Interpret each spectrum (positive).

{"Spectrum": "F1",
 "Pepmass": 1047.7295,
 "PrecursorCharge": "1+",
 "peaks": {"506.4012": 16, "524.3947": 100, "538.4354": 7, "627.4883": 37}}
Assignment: Ion formula C52H109N2O14P2+; adduct and structure open. A better scan would help confirm this. Some main peaks are unassigned, so the spectrum may be mixed. RT = 23.9 min

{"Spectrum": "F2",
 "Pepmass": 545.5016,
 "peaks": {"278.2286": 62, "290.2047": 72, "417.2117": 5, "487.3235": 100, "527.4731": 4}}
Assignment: Best ion formula, uncertain: C33H66N2NaO2+. This ion alone may not settle the call. Some main peaks are unassigned, so the spectrum may be mixed. RT = 24.0 min

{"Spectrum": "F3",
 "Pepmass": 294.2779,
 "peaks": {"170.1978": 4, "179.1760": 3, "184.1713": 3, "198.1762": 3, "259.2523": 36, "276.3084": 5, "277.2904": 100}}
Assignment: Ion formula C19H36NO+; adduct and structure open. A better scan would help confirm this. Some main peaks are unassigned, so the spectrum may be mixed. RT = 24.0 min

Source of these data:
Source: Homo sapiens
MS platform: LTQ Orbitrap Velos
Material: Calu-3 2B4 cells
Treatment: MERS-CoV delta16 mutant infection
Time: 3 hours
Method: lipidomics, positive mode
Title: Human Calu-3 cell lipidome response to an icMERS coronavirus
